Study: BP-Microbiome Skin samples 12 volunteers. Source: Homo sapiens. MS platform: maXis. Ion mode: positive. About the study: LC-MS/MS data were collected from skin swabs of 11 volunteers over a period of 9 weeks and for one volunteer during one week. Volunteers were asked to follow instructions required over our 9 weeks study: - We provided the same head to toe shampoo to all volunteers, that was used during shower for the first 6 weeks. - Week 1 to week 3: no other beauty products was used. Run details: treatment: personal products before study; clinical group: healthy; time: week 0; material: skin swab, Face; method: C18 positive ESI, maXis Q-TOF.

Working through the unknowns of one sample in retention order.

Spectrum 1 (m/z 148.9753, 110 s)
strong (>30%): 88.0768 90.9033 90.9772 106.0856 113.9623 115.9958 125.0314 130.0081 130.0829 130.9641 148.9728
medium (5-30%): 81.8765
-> Precursor loses H2O to 130.9641.

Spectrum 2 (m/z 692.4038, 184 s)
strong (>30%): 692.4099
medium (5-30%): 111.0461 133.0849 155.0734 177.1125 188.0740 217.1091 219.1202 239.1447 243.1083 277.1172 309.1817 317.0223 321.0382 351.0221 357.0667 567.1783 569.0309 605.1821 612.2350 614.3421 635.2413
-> Ion formula C30H62NO16+; adduct and structure open. A better scan would help confirm this.

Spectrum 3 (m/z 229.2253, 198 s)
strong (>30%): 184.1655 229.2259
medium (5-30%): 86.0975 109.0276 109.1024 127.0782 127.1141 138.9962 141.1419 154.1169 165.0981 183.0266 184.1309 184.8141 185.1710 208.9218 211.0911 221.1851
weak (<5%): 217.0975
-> Tentative composition C13H29N2O+. The call may need more than this one scan. Some main peaks are unassigned, so the spectrum may be mixed.

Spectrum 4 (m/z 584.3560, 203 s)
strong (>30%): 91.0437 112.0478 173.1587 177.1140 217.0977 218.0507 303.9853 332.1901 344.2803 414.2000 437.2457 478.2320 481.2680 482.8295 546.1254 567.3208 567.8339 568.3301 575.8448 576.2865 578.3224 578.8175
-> No confident match or formula.

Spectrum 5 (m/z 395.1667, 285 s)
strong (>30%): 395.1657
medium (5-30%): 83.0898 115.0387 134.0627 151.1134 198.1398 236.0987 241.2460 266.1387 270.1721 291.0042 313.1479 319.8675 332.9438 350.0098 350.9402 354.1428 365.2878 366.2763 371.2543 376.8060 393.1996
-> Low-mass fragments fit 115.0387 C5H7O3+.

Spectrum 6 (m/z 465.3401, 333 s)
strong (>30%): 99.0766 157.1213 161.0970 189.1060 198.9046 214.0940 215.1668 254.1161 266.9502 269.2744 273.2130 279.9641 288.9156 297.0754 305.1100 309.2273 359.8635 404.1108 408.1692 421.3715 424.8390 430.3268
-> Tentative composition C24H49O8+. A better scan would help confirm this. Some main peaks are unassigned, so the spectrum may be mixed.

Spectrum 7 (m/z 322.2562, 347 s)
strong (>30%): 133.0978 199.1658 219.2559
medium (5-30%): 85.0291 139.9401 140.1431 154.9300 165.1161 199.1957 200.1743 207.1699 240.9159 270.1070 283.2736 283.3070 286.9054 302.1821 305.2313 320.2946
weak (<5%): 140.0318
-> Precursor loses NH3 to 305.2313. Low-mass fragments fit 140.1431 C9H18N+, 85.0291 C4H5O2+.

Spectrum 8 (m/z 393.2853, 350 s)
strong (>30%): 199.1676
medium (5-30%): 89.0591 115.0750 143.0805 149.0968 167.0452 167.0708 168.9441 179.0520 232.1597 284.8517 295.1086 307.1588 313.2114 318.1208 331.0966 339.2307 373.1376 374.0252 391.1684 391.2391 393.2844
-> Tentative composition C20H41O7+. This ion alone may not settle the call.
Fragment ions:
- 89.0591 = C4H9O2+
- 115.0750 = C6H11O2+
- 149.0968 = C10H13O+
- 167.0708 = C9H11O3+
- 199.1676 = C12H23O2+
- 393.2844 = C20H41O7+ (precursor)

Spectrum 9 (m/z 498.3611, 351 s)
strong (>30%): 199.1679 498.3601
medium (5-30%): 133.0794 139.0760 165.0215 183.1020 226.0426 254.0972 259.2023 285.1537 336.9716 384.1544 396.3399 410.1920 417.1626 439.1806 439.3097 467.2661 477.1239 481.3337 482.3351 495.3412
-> Precursor loses NH3 to 481.3337. Candidate ion formulas, none certain: C28H52NO4S+ 0.18.

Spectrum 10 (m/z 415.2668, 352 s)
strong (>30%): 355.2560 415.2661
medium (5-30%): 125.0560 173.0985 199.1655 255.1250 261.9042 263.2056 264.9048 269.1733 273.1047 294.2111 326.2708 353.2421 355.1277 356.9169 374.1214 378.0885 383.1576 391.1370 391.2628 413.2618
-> Ion formula C20H40NaO7+; adduct and structure open. This ion alone may not settle the call. Some main peaks are unassigned, so the spectrum may be mixed.

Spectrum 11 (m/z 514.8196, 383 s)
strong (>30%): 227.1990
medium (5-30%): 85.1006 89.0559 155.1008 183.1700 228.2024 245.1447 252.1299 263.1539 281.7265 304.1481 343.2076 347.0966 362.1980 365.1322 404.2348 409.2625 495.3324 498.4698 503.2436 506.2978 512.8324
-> Low-mass fragments fit 85.1006 C6H13+.

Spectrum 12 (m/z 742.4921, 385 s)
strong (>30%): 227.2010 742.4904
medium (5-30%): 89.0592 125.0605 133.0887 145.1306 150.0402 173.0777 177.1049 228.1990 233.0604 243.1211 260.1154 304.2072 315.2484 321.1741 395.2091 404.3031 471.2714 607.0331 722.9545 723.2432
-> Low-mass fragments fit 125.0605 C7H9O2+, 89.0592 C4H9O2+.

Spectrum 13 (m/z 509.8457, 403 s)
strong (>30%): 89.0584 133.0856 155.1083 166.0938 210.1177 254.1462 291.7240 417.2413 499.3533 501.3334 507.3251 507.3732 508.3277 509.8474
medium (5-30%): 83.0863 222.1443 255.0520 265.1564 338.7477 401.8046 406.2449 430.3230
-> Low-mass fragments fit 89.0584 C4H9O2+, 83.0863 C6H11+. Commonly read as 89.0584 (polyethylene glycol unit), though other structures fit.

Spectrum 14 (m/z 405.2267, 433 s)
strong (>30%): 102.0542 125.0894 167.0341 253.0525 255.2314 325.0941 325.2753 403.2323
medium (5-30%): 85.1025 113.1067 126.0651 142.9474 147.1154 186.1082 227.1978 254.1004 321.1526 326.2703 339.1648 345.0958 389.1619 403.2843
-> Low-mass fragments fit 113.1067 C6H13N2+, 102.0542 C4H8NO2+, 85.1025 C6H13+.

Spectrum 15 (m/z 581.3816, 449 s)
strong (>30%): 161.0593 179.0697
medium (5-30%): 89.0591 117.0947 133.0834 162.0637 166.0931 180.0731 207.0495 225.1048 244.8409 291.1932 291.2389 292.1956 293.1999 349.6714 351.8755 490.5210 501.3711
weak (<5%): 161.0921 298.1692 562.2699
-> Likely Octinoxate, CCCCC(CC)COC(=O)C=Cc1ccc(OC)cc1 (C18H26O3, [2M+H]+). This ion alone may not settle the call.
Fragment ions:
- 161.0593 = C10H9O2+ (*C(=O)C=Cc1ccc(OC)cc1)
- 179.0697 = C10H11O3+ (*OC(=O)C=Cc1ccc(OC)cc1)
- 291.1932 = C18H27O3+
- 501.3711 = C35H49O2+ loss of CH4O4

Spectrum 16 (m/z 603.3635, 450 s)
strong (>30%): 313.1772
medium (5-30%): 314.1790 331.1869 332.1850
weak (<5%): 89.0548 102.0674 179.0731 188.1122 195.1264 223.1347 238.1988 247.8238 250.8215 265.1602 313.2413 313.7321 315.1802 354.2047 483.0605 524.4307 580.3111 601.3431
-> Likely Octinoxate, CCCCC(CC)COC(=O)C=Cc1ccc(OC)cc1 (C18H26O3, [2M+Na]+). Class: Cinnamic acids and derivatives. This ion alone may not settle the call.
Fragment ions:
- 331.1869 = C18H28NaO4+

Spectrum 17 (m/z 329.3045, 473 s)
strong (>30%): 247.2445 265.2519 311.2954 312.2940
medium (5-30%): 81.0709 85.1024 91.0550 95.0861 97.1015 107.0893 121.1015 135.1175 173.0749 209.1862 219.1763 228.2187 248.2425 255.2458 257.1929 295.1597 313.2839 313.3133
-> Ion formula C20H41O3+; adduct and structure open. Some main peaks are unassigned, so the spectrum may be mixed.

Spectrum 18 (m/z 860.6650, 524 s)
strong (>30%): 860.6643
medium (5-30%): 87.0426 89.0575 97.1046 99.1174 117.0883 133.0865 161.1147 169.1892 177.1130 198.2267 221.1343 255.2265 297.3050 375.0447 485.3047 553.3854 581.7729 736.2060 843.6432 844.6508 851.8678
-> Low-mass fragments fit 99.1174 C7H15+, 87.0426 C4H7O2+.
